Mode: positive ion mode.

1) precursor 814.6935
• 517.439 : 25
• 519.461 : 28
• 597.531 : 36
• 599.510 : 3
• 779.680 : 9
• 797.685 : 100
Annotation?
Best ion formula, uncertain: C51H92NO6+. Retention 25.7 min.

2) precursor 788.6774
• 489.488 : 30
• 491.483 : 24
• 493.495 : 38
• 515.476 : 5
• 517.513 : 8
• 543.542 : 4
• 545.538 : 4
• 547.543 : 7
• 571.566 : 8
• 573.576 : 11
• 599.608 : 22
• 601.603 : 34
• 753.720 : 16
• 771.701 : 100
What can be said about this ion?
Composition C49H90NO6+; not identified further. A better scan would help confirm this. Retention 25.7 min.

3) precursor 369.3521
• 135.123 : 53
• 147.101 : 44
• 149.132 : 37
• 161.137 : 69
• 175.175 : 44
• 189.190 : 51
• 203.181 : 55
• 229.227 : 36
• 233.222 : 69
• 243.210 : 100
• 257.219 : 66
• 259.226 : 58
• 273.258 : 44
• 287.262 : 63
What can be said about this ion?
Best ion formula, uncertain: C27H45+. Some main peaks are unassigned, so the spectrum may be mixed. Retention 25.8 min.

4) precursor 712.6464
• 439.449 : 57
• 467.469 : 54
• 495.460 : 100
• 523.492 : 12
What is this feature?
Composition C43H86NO6+; not identified further. A better scan would help confirm this. Retention 25.9 min.

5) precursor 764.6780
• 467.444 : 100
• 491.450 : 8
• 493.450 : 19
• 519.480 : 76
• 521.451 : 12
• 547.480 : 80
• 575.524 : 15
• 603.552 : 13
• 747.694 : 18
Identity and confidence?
Best ion formula, uncertain: C47H90NO6+. Estimated probability 0.89. Retention 26.0 min.
Fragment ions: 575.524 C34H71O6+ | 519.480 C34H63O3+

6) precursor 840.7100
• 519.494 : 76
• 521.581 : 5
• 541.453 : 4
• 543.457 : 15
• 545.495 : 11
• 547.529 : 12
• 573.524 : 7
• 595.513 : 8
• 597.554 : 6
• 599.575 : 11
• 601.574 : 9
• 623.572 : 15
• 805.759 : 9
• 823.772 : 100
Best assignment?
Best ion formula, uncertain: C53H94NO6+. Retention 26.0 min.

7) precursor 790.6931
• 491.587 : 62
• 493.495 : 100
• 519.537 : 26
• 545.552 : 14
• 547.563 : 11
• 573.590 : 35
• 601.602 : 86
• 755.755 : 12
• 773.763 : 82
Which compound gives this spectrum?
Composition C49H92NO6+; not identified further. A better scan would help confirm this. Retention 26.1 min.

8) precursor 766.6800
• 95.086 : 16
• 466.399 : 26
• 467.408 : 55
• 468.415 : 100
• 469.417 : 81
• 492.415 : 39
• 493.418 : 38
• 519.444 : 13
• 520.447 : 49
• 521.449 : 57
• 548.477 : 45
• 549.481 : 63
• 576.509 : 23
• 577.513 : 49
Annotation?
Fragments with one fitting formula: 95.086 C7H11+. Retention 26.1 min.

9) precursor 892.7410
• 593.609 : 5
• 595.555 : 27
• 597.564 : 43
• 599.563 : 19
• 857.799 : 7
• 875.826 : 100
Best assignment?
Composition C57H98NO6+; not identified further. A better scan would help confirm this. Some main peaks are unassigned, so the spectrum may be mixed. Retention 26.1 min.

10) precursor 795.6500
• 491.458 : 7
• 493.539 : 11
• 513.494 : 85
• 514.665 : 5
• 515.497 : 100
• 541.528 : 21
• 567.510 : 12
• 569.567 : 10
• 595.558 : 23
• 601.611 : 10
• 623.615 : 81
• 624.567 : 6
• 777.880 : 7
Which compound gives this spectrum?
Best ion formula, uncertain: C49H88NaO6+. A better scan would help confirm this. Retention 26.1 min.

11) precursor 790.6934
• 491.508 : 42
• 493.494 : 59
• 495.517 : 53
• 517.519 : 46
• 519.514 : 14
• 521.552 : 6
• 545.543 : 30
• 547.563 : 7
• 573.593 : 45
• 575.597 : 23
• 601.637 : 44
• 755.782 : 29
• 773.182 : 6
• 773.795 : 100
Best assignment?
Composition C49H92NO6+; not identified further. A better scan would help confirm this. Retention 26.2 min.

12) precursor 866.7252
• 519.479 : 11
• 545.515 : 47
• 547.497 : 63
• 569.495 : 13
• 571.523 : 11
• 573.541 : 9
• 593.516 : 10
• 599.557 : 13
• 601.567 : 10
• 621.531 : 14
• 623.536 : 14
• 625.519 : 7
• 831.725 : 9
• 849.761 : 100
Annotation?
Composition C55H96NO6+; not identified further. Estimated probability 0.92. Retention 26.2 min.
Fragment ions: 625.519 C41H69O4+ | 599.557 C44H71+ | 593.516 C37H69O5+ | 573.541 C42H69+ | 569.495 C38H65O3+ | 547.497 C32H67O6+ | 545.515 C33H69O5+ | 519.479 C34H63O3+

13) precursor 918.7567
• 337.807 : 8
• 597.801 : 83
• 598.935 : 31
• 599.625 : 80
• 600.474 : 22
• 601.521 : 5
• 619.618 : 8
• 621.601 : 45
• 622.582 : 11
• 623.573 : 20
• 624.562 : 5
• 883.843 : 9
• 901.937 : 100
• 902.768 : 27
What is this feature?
Best ion formula, uncertain: C59H100NO6+. Some main peaks are unassigned, so the spectrum may be mixed. Retention 26.3 min.

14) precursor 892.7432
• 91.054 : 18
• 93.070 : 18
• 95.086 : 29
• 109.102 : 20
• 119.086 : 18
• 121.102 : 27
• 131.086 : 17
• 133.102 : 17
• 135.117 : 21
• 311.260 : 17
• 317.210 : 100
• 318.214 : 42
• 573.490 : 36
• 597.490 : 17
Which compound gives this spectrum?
Composition C57H98NO6+; not identified further. Estimated probability 0.91. Retention 26.3 min.
Fragment ions: 597.490 C39H65O4+ | 573.490 C37H65O4+ | 311.260 C19H35O3+ | 135.117 C10H15+ | 133.102 C10H13+ | 131.086 C10H11+ | 121.102 C9H13+ | 119.086 C9H11+ | 109.102 C8H13+ | 95.086 C7H11+ | 93.070 C7H9+ | 91.054 C7H7+

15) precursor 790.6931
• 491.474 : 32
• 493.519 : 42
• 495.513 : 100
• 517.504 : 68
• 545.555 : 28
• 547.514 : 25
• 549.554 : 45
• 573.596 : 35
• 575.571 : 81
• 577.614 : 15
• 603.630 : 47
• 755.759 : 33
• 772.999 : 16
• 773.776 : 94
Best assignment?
Best ion formula, uncertain: C49H92NO6+. Retention 26.4 min.

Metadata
Mass spectrometer: LTQ Velos ETD
Sample: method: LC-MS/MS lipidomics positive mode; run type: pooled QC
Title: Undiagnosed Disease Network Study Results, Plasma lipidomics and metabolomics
